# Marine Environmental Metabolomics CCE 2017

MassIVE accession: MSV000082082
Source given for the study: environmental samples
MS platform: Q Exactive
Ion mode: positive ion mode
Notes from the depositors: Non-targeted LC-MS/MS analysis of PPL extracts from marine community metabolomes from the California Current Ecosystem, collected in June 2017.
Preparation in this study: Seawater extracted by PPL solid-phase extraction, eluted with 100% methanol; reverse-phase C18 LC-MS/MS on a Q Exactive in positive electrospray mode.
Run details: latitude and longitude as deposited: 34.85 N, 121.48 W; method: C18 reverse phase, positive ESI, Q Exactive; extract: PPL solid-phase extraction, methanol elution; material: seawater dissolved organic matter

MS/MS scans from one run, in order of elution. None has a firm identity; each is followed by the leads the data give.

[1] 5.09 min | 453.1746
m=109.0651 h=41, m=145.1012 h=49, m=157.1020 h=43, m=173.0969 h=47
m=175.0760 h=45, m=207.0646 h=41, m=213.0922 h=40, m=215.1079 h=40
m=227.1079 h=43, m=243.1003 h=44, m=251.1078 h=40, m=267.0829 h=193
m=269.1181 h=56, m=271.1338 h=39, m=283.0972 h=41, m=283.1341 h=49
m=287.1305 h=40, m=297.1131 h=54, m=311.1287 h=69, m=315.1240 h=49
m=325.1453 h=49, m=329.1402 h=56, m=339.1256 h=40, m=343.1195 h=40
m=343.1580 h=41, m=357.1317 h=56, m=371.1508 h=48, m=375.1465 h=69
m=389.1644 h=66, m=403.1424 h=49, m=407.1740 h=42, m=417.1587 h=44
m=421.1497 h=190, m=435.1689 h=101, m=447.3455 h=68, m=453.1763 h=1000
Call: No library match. Formula: undetermined. Fragments with one fitting formula: 109.0651 C7H9O+.

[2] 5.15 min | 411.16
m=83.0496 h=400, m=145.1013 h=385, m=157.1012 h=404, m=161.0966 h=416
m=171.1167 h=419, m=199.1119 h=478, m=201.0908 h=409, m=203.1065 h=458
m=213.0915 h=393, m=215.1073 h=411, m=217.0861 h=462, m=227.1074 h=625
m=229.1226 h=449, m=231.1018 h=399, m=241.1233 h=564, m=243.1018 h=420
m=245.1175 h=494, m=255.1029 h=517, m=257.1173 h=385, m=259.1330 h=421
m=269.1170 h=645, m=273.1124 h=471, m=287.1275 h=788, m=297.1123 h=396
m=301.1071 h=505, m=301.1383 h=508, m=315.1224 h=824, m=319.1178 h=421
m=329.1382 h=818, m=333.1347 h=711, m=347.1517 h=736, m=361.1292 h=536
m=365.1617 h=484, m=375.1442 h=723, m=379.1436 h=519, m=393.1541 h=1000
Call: Probably not a sample metabolite as such: calcium adduct ion, CaC15H33NO7S+. Confidence 0.65.

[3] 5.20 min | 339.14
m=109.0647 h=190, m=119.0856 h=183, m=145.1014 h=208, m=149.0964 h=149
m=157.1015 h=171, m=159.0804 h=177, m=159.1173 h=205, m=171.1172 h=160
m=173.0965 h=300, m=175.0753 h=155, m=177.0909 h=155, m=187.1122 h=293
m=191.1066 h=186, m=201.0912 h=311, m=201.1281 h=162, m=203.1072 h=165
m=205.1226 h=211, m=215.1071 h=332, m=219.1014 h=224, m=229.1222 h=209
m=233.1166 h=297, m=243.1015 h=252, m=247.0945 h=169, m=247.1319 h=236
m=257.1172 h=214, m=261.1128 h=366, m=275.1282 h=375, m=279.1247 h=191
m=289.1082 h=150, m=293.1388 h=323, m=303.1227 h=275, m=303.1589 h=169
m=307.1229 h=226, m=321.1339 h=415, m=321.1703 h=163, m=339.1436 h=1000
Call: Probably not a sample metabolite as such: calcium adduct ion, CaC17H28O2Cl+. Confidence 0.53.

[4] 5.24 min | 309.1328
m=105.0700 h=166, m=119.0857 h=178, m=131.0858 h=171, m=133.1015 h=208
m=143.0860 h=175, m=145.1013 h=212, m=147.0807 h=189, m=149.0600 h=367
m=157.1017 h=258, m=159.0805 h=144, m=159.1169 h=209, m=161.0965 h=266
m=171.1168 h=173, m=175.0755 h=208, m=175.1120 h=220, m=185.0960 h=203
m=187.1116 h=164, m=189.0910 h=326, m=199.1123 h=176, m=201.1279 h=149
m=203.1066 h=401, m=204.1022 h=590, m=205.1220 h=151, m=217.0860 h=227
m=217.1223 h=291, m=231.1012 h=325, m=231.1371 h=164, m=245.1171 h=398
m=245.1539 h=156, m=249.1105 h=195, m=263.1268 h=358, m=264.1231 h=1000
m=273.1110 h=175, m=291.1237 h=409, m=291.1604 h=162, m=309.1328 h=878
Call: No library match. Formula: undetermined. Fragments with one fitting formula: 159.1169 C12H15+, 143.0860 C11H11+, 131.0858 C10H11+, 119.0857 C9H11+, 105.0700 C8H9+.

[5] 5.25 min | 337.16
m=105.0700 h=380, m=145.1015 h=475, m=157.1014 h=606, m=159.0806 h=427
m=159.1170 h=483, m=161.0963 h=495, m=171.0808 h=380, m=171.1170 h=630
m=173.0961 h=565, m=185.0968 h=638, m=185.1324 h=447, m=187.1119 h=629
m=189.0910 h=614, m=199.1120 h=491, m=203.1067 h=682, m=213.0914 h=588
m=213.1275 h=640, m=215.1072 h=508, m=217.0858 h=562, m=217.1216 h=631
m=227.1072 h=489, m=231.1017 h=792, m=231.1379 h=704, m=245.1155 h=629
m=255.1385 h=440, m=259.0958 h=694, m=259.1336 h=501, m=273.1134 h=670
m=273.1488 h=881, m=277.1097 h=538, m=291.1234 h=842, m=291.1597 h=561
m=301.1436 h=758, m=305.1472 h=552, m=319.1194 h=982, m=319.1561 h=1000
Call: Probably not a sample metabolite as such: calcium adduct ion, CaC13H31NO4S+. Confidence 0.67.

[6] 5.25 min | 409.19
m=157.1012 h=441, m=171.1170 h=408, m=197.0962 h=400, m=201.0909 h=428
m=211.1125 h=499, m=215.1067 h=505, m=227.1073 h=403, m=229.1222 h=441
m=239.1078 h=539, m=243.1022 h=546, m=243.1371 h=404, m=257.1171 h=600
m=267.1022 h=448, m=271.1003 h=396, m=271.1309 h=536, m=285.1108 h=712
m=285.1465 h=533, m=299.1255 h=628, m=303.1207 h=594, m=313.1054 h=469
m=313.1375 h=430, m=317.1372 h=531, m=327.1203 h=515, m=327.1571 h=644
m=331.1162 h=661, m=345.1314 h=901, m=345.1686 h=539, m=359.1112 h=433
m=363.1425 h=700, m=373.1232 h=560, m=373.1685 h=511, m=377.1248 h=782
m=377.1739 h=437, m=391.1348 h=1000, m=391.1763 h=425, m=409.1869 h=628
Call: Probably not a sample metabolite as such: calcium adduct ion, CaC17H36NO5Cl+. This scan alone may not settle the call. Confidence 0.70.

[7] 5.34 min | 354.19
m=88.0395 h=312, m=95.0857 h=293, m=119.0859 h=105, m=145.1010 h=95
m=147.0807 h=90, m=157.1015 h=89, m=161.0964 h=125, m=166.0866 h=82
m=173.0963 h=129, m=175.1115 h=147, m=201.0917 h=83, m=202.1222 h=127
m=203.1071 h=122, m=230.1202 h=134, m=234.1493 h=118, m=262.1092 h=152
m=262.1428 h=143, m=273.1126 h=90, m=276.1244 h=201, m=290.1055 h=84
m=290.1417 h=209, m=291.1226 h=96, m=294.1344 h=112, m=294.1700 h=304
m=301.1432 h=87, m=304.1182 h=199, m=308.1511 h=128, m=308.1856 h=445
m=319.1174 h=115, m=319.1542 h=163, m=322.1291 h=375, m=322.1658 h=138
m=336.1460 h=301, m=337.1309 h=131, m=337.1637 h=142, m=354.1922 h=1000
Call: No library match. Formula: undetermined. Fragments with one fitting formula: 119.0859 C9H11+, 95.0857 C7H11+, 88.0395 C3H6NO2+.

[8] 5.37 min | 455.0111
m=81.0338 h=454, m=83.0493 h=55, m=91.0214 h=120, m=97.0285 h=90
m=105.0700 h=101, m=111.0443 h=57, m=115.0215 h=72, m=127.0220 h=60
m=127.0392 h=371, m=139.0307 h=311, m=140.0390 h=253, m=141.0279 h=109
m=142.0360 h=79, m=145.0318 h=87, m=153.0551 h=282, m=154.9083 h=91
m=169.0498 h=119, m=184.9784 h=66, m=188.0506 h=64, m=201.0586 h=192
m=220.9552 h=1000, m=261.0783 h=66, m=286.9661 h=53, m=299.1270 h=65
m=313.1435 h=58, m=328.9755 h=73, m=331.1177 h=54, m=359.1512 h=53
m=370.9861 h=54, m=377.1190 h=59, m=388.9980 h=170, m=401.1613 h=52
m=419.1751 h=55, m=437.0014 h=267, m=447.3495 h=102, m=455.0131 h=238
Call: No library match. Formula: undetermined. Fragments with one fitting formula: 169.0498 C8H9O4+, 153.0551 C8H9O3+, 127.0392 C6H7O3+, 111.0443 C6H7O2+, 105.0700 C8H9+, 97.0285 C5H5O2+, 83.0493 C5H7O+, 81.0338 C5H5O+.

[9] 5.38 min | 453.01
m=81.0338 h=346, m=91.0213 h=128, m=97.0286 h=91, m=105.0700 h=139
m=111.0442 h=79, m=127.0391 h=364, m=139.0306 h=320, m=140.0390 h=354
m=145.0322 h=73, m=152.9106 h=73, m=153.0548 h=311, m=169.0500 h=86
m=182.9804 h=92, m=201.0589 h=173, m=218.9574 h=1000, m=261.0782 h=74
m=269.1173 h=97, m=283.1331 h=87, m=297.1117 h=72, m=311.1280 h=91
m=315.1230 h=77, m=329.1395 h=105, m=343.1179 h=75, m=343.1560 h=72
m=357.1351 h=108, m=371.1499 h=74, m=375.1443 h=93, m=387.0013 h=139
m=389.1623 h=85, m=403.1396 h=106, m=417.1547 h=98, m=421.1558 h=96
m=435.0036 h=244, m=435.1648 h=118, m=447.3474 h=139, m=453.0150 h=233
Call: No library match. Formula: undetermined. Fragments with one fitting formula: 169.0500 C8H9O4+, 153.0548 C8H9O3+, 127.0391 C6H7O3+, 111.0442 C6H7O2+, 105.0700 C8H9+, 97.0286 C5H5O2+, 81.0338 C5H5O+.

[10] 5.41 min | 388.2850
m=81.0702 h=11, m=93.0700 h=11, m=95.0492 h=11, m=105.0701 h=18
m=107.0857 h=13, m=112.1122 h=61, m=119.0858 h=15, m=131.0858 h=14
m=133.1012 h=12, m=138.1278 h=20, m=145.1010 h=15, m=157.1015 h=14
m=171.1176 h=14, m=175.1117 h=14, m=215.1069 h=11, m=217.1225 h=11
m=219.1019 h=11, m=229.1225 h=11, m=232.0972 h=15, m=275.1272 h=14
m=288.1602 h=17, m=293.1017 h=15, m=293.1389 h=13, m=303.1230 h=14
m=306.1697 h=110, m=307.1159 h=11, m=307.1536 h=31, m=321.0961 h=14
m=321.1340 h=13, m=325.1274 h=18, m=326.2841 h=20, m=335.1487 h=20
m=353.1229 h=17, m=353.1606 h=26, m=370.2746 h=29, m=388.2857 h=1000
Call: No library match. Formula: undetermined. Fragments with one fitting formula: 138.1278 C9H16N+, 131.0858 C10H11+, 119.0858 C9H11+, 112.1122 C7H14N+, 107.0857 C8H11+, 105.0701 C8H9+, 93.0700 C7H9+, 81.0702 C6H9+.

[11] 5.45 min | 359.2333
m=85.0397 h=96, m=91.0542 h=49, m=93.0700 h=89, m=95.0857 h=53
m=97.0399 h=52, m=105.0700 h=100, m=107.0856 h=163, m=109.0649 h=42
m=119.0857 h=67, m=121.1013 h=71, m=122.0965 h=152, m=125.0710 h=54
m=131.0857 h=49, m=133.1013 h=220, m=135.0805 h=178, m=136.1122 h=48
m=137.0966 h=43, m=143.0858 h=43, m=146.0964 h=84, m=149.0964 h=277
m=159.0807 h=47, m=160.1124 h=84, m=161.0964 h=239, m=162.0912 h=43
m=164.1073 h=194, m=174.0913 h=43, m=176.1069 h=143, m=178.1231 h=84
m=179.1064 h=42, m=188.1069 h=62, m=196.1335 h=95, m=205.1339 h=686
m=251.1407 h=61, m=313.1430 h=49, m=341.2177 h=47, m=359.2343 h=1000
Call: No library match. Formula: undetermined. Fragments with one fitting formula: 164.1073 C10H14NO+, 149.0964 C10H13O+, 135.0805 C9H11O+, 122.0965 C8H12N+, 107.0856 C8H11+, 105.0700 C8H9+, 93.0700 C7H9+, 85.0397 C3H5N2O+.

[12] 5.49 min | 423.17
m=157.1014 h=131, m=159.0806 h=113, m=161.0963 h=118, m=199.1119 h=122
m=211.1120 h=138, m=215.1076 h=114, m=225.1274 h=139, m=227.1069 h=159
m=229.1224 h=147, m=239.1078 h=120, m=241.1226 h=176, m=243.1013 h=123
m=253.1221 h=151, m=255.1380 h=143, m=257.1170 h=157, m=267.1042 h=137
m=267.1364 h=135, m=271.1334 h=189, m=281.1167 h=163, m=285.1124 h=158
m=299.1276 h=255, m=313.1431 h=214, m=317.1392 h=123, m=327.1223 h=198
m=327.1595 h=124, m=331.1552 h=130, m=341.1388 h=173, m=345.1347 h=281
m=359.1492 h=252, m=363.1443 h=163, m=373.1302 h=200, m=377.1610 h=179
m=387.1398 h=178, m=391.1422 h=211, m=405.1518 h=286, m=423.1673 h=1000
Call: Probably not a sample metabolite as such: calcium adduct ion, CaC17H34NO6Cl+. Confidence 0.62.

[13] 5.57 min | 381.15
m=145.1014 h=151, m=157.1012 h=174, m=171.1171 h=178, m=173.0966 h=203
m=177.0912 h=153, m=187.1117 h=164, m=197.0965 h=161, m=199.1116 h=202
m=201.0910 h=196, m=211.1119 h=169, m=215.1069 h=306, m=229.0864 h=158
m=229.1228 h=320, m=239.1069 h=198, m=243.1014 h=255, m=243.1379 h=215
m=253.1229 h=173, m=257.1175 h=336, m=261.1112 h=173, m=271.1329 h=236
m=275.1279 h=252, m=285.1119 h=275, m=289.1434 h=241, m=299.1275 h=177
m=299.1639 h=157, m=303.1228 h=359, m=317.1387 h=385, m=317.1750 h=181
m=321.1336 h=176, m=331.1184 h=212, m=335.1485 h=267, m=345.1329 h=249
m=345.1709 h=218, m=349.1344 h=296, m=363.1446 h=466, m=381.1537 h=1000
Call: Probably not a sample metabolite as such: calcium adduct ion, CaC14H31NO6S+. Confidence 0.60.

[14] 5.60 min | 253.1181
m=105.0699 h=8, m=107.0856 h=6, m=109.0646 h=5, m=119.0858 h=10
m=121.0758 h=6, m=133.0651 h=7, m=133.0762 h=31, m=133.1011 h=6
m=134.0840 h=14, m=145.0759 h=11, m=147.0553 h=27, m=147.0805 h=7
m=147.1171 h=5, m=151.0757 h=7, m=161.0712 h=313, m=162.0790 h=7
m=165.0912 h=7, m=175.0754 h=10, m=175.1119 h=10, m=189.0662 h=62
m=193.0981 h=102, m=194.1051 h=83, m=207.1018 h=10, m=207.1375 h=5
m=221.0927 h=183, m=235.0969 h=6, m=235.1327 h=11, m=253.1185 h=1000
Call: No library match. Formula: undetermined. Fragments with one fitting formula: 133.0762 C8H9N2+.

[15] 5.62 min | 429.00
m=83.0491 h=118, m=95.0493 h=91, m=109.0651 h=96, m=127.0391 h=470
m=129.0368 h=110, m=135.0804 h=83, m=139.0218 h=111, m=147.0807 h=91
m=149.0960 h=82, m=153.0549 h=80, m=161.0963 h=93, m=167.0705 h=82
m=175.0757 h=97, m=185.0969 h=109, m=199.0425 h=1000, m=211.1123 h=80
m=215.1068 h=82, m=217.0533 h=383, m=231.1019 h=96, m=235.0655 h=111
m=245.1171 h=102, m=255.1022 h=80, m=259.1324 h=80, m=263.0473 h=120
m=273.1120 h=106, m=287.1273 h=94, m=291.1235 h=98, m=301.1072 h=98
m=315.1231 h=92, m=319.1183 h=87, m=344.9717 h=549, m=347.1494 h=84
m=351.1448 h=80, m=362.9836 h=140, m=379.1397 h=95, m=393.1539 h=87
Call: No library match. Formula: undetermined. Fragments with one fitting formula: 153.0549 C8H9O3+, 135.0804 C9H11O+, 127.0391 C6H7O3+, 109.0651 C7H9O+, 95.0493 C6H7O+, 83.0491 C5H7O+.

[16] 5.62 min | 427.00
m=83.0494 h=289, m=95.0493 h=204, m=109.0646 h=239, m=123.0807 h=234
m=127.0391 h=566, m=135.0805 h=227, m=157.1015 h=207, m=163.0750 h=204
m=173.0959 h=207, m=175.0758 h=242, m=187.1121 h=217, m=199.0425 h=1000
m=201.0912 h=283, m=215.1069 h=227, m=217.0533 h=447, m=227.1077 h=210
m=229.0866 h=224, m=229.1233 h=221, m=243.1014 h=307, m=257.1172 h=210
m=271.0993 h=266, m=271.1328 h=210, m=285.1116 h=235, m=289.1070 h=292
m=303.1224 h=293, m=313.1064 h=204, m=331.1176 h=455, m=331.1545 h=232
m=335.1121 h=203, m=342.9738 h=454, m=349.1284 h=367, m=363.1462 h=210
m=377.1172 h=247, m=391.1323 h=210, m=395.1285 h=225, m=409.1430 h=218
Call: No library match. Formula: undetermined. Fragments with one fitting formula: 135.0805 C9H11O+, 127.0391 C6H7O3+, 123.0807 C8H11O+, 109.0646 C7H9O+, 95.0493 C6H7O+, 83.0494 C5H7O+.
